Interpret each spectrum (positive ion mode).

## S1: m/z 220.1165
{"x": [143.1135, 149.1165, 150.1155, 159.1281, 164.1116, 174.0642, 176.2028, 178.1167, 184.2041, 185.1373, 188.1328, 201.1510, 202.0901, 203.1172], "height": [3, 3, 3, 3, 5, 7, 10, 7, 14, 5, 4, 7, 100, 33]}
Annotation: Best ion formula, uncertain: C9H18NO5+. This scan alone may not settle the call. Some main peaks are unassigned, so the spectrum may be mixed. Retention time: 2.7 min.

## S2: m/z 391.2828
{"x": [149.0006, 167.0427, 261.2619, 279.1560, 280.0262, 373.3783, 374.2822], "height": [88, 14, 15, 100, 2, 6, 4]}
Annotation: Best ion formula, uncertain: C22H40NaO4+. Retention time: 2.2 min.

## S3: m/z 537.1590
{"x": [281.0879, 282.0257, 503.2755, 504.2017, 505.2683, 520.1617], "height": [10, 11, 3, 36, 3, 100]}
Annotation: Reads as siloxane background ion. This scan alone may not settle the call. Retention time: 4.4 min.

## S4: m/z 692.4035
{"x": [99.0441, 111.0440, 125.0596, 131.0701, 133.0858, 155.0701, 173.0806, 175.0962, 177.1118, 199.0960, 217.1068, 261.1330, 287.1487, 675.3774], "height": [24, 17, 8, 11, 100, 28, 11, 7, 28, 8, 6, 6, 6, 7], "assignment": ["C5H7O2+", "C6H7O2+", "C7H9O2+", "C6H11O3+", "C6H13O3+", "C8H11O3+", "C8H13O4+", "C8H15O4+", "C8H17O4+", "C10H15O4+", "C10H17O5+", "C12H21O6+", "C14H23O6+", "C30H59O16+ (loss of NH3)"]}
Annotation: Best ion formula, uncertain: C30H62NO16+. Retention time: 3.0 min.

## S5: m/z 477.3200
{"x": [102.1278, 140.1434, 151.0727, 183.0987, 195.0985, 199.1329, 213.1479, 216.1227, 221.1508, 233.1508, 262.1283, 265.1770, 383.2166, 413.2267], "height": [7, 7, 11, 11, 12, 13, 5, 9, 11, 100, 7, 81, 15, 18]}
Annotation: Low-mass fragments fit 140.1434 C9H18N+, 102.1278 C6H16N+. No confident formula. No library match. Retention time: 6.2 min.

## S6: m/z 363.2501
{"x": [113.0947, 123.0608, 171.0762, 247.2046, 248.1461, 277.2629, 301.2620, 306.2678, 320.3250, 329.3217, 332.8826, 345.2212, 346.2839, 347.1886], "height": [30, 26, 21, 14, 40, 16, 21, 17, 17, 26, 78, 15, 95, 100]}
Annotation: No confident formula. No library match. Retention time: 5.1 min.

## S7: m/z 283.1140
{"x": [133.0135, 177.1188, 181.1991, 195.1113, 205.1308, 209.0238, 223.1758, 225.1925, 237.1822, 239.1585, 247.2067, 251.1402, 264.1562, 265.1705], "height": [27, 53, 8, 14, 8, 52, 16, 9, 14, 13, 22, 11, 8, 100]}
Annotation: Ion formula C12H20NaO6+; adduct and structure open. This scan alone may not settle the call. Some main peaks are unassigned, so the spectrum may be mixed. Retention time: 3.3 min.

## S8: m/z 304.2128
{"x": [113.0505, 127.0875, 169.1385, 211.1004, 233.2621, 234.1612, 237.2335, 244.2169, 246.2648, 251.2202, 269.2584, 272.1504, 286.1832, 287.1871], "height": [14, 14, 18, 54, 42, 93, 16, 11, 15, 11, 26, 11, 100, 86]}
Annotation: Losses from the precursor: NH3 to 287.1871. Low-mass fragments fit 127.0875 C6H11N2O+. No confident formula. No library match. Retention time: 6.1 min.

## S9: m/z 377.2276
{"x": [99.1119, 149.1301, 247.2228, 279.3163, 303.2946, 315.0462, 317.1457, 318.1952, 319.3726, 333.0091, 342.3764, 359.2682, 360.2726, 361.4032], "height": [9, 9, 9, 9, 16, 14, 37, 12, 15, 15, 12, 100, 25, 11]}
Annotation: Best ion formula, uncertain: C20H34NaO5+. This scan alone may not settle the call. Some main peaks are unassigned, so the spectrum may be mixed. Retention time: 1.7 min.

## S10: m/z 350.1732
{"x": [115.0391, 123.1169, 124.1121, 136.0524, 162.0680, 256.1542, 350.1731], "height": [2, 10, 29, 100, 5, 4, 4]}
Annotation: Low-mass fragments fit 124.1121 C8H14N+, 123.1169 C9H15+. Tentative formulas, best first: C15H29NO6P+ (score 0.09, explains 96%). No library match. Retention time: 12.1 min.

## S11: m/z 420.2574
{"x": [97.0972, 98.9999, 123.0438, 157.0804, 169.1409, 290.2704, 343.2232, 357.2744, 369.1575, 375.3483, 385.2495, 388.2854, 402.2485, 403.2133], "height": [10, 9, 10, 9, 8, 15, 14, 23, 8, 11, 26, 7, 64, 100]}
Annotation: Best ion formula, uncertain: C20H38NO8+. This scan alone may not settle the call. Retention time: 3.1 min.

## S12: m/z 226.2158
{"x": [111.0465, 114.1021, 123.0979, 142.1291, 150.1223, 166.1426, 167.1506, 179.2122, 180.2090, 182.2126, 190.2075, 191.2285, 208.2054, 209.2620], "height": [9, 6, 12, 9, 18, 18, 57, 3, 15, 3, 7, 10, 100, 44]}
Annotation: Best ion formula, uncertain: C14H28NO+. Some main peaks are unassigned, so the spectrum may be mixed. Retention time: 15.8 min.

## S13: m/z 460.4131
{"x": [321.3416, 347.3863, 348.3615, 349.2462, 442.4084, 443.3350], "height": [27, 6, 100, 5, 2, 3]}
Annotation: Tentative formulas, best first: C30H54NO2+ (score 0.45, explains 59%). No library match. Retention time: 12.8 min.

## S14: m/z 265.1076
{"x": [99.0442, 111.0441, 119.0492, 129.0546, 137.0597, 137.0961, 149.0597, 151.0730, 205.1221, 233.0807, 233.1171, 235.1664, 247.1693, 265.1070], "height": [10, 18, 75, 100, 14, 6, 10, 10, 7, 9, 8, 8, 11, 100], "assignment": ["C5H7O2+", "C6H7O2+", "C8H7O+", "C6H9O3+", "C8H9O2+", "C9H13O+", "C9H9O2+", "", "", "C13H13O4+ (loss of CH4O)", "", "", "", "precursor"]}
Annotation: Best ion formula, uncertain: C14H17O5+. Retention time: 6.8 min.
Ranked candidates for C14H16O5 [M+H]+: Cc1ccc(C(=O)OC2COC3C(O)COC23)cc1: 0.23; Cc1ccccc1C(=O)OC1COC2C(O)COC12 (in silico): 0.03; other: 0.74

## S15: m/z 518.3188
{"x": [104.1072, 146.9817, 168.1382, 313.2737, 334.7271, 335.2561, 459.2479, 518.3221], "height": [2, 100, 4, 62, 2, 3, 80, 19], "assignment": ["", "C2H5NaO4P+", "C10H18NO+", "C19H37O3+", "", "", "C21H41NaO7P+ (loss of C3H9N)", "precursor"]}
Annotation: Tentatively the lipid LPC 16:0 (C24H50NO7P, [M+Na]+). Retention time: 18.4 min.

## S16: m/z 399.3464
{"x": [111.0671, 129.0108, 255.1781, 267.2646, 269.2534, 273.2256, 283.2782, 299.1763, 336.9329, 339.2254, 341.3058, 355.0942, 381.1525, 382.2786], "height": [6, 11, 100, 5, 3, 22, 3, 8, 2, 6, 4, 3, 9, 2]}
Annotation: Ion formula C24H47O4+; adduct and structure open. This scan alone may not settle the call. Some main peaks are unassigned, so the spectrum may be mixed. Retention time: 1.0 min.

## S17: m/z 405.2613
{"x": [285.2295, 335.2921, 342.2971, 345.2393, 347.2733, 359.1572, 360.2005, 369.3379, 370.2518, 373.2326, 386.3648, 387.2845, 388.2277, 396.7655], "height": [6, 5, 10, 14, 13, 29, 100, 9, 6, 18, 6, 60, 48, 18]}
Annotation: Losses from the precursor: CH4O to 373.2326, C2H4O2 to 345.2393. No confident formula. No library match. Retention time: 6.0 min.

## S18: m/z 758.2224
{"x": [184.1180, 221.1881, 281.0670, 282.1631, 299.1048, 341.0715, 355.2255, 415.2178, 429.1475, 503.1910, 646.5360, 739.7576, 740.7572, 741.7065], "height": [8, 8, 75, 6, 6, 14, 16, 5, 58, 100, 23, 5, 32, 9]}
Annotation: Reads as siloxane background ion. This scan alone may not settle the call. Retention time: 20.3 min.

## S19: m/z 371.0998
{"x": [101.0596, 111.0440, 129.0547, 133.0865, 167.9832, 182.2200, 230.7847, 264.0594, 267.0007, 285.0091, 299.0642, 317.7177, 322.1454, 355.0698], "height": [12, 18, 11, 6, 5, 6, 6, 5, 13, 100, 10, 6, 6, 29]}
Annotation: Reads as siloxane background ion. This scan alone may not settle the call. Retention time: 2.3 min.

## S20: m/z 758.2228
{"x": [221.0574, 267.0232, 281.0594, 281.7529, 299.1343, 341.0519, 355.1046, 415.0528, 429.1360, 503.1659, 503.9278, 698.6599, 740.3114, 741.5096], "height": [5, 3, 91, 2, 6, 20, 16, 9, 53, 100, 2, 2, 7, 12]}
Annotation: Reads as siloxane background ion. This scan alone may not settle the call. Retention time: 11.7 min.

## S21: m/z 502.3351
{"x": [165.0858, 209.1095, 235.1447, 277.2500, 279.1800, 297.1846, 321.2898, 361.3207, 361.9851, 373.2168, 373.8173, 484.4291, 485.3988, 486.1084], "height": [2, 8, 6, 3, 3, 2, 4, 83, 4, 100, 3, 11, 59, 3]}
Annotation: Ion formula C26H48NO8+; adduct and structure open. This scan alone may not settle the call. Some main peaks are unassigned, so the spectrum may be mixed. Retention time: 16.5 min.

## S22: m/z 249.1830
{"x": [109.1013, 132.1384, 135.0805, 147.0804, 149.0960, 151.0754, 161.0961, 165.0910, 175.1118, 179.1066, 189.1273, 193.1221, 231.1742, 249.1848], "height": [9, 9, 16, 10, 14, 34, 9, 38, 10, 9, 3, 4, 9, 100], "assignment": ["C8H13+", "", "C9H11O+", "C10H11O+", "C10H13O+", "C9H11O2+ (loss of C7H14)", "C11H13O+ (loss of C5H12O)", "C10H13O2+ (loss of C6H12)", "C12H15O+ (loss of C4H10O)", "C11H15O2+ (loss of C5H10)", "C13H17O+ (loss of C3H8O)", "C12H17O2+ (loss of C4H8)", "C16H23O+ (loss of H2O)", "precursor"]}
Annotation: Likely formula C16H24O2 ([M+H]+, ion C16H25O2+). Retention time: 17.3 min.

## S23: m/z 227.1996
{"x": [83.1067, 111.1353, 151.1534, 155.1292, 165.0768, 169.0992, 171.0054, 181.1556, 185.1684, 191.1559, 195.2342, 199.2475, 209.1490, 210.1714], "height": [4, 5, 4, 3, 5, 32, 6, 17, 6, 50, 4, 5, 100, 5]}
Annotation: Best ion formula, uncertain: C14H27O2+. Possibly formed in the source. Some main peaks are unassigned, so the spectrum may be mixed. Retention time: 16.9 min.

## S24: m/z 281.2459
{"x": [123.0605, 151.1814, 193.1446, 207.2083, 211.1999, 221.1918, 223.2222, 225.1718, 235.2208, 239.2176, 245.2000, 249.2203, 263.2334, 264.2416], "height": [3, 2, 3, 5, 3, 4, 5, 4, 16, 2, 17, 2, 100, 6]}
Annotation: Ion formula C18H33O2+; adduct and structure open. This scan alone may not settle the call. Retention time: 16.7 min.

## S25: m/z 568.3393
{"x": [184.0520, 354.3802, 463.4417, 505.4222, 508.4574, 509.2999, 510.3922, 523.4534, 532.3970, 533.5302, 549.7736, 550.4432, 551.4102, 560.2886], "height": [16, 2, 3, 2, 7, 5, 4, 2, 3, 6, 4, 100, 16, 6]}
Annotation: Ion formula C30H51NO7P+; adduct and structure open. This scan alone may not settle the call. Some main peaks are unassigned, so the spectrum may be mixed. Retention time: 16.5 min.

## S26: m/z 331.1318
{"x": [101.0598, 149.0596, 175.0153, 181.0259, 227.0467, 231.0778, 275.0679, 331.1304], "height": [9, 3, 92, 3, 7, 25, 25, 100], "assignment": ["C5H9O2+", "", "C6H8O4P+", "", "C10H12O4P+", "C10H16O4P+", "C11H16O6P+ (loss of C4H8)", "precursor"]}
Annotation: Best ion formula, uncertain: C15H24O6P+. Retention time: 9.5 min.
Ranked candidates for C15H23O6P [M+H]+: CCCCOP(=O)(OCC1(CO)COC1)Oc1ccccc1 (in silico): 0.15; other: 0.85

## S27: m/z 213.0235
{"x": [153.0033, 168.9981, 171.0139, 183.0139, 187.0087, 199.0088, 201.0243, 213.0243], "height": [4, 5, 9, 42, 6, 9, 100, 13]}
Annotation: Losses from the precursor: CH2O to 183.0139. Tentative formulas, best first: C6H13O4S2+ (score 0.31, explains 92%). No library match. Retention time: 4.8 min.

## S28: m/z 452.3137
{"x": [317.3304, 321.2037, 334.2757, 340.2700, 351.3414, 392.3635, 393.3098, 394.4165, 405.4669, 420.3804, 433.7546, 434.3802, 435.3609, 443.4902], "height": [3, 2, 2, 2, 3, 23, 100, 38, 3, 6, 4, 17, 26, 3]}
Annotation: Best ion formula, uncertain: C22H47NO6P+. Retention time: 10.8 min.

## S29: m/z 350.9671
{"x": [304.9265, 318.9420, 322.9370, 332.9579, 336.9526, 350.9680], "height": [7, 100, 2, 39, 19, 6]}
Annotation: Reads as inorganic or metal-containing ion. Retention time: 3.0 min.

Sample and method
Sample origin: Homo sapiens
Instrument: LTQ Orbitrap Velos
Preparation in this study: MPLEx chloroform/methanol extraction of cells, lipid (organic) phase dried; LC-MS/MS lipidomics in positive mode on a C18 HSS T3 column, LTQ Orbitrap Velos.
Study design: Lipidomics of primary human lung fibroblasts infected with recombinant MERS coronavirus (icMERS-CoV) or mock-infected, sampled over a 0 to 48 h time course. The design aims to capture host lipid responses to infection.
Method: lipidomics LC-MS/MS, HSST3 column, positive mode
Treatment: icMERS-CoV infection
Material: primary lung fibroblasts
Time: 48 h
Data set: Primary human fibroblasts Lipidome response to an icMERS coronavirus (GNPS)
